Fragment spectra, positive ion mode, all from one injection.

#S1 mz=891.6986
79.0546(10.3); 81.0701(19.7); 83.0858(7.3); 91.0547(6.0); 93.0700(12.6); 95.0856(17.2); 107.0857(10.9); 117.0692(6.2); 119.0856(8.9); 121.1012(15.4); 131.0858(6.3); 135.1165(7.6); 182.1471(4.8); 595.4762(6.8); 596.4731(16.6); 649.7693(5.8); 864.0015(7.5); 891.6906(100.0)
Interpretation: Small ions: 135.1165 C10H15+, 119.0856 C9H11+, 107.0857 C8H11+, 95.0856 C7H11+, 93.0700 C7H9+, 83.0858 C6H11+, 81.0701 C6H9+, 79.0546 C6H7+. Formula: undetermined. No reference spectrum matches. RT = 13.0 min

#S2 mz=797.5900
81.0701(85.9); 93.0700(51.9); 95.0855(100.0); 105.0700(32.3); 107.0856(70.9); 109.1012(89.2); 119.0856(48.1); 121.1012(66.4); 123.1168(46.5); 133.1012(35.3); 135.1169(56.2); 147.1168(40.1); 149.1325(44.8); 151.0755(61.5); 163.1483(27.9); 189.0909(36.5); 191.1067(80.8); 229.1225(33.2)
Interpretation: Small ions: 135.1169 C10H15+, 123.1168 C9H15+, 119.0856 C9H11+, 109.1012 C8H13+, 107.0856 C8H11+, 95.0855 C7H11+, 93.0700 C7H9+, 81.0701 C6H9+. Formula: undetermined. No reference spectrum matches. RT = 13.0 min

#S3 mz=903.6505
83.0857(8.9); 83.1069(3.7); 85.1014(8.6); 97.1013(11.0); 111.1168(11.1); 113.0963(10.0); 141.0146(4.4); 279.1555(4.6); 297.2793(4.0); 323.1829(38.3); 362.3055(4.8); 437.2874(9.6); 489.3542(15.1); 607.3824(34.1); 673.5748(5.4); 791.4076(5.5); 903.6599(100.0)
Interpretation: Small ions: 113.0963 C7H13O+, 111.1168 C8H15+, 97.1013 C7H13+, 85.1014 C6H13+, 83.0857 C6H11+. Formula: undetermined. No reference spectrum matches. RT = 13.1 min

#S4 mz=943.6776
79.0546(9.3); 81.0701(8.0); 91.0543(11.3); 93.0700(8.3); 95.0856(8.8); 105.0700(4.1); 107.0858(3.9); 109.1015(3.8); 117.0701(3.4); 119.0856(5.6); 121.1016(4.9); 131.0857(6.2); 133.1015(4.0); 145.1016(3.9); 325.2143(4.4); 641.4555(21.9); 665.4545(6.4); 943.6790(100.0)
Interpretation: Tentative composition C61H92NaO6+. RT = 13.4 min

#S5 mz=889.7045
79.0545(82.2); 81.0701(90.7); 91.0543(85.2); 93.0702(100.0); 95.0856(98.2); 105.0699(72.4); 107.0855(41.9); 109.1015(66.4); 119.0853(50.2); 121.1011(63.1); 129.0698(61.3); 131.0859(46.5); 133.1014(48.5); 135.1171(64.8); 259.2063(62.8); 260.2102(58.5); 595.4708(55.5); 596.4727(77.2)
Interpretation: Small ions: 135.1171 C10H15+, 109.1015 C8H13+, 105.0699 C8H9+, 95.0856 C7H11+, 93.0702 C7H9+, 91.0543 C7H7+, 81.0701 C6H9+, 79.0545 C6H7+. Formula: undetermined. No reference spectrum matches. RT = 13.4 min

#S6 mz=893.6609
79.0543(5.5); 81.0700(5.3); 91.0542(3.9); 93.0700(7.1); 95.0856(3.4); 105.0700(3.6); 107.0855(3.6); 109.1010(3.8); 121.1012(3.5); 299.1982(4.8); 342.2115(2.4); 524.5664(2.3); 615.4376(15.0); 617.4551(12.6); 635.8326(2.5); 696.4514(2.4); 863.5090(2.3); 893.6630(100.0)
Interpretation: Tentative composition C57H90NaO6+. RT = 13.4 min

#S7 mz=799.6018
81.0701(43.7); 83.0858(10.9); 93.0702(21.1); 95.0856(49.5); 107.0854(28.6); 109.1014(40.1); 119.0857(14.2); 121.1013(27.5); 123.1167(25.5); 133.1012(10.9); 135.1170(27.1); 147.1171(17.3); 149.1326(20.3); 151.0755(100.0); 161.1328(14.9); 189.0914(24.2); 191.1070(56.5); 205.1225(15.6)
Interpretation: Small ions: 149.1326 C11H17+, 135.1170 C10H15+, 123.1167 C9H15+, 109.1014 C8H13+, 107.0854 C8H11+, 95.0856 C7H11+, 93.0702 C7H9+, 81.0701 C6H9+. Formula: undetermined. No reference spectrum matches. RT = 13.2 min

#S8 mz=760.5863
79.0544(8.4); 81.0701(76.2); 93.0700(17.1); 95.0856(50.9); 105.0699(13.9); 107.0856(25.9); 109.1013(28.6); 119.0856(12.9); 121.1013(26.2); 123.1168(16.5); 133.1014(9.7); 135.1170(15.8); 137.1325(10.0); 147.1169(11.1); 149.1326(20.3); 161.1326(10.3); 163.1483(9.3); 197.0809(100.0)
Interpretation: Small ions: 149.1326 C11H17+, 135.1170 C10H15+, 123.1168 C9H15+, 109.1013 C8H13+, 107.0856 C8H11+, 95.0856 C7H11+, 93.0700 C7H9+, 81.0701 C6H9+. Formula: undetermined. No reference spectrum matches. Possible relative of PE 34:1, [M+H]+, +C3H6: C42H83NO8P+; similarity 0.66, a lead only. RT = 13.1 min

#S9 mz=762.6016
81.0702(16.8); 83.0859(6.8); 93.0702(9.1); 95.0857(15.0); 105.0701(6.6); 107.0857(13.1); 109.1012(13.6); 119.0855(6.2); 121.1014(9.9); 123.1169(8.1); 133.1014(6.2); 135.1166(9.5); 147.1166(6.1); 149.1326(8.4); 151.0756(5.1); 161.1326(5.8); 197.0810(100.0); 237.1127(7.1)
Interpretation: Main product ions: 197.0810 C10H13O4+, 81.0702 C6H9+. Ion C49H80NO5+, likely [M+NH4]+ of C49H76O5; structure open. Likely class: Prenol lipids. RT = 13.2 min

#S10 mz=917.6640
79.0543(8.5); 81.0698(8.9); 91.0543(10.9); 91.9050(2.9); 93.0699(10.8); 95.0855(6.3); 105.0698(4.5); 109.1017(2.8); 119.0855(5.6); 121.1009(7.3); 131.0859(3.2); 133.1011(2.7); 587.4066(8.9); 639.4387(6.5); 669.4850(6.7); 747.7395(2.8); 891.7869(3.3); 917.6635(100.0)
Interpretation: Tentative composition C59H90NaO6+. RT = 12.8 min

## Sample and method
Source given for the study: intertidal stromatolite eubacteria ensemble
Instrument: Q Exactive
Preparation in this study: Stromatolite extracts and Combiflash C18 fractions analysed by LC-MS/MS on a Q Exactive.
This injection: setting: intertidal pool
Title: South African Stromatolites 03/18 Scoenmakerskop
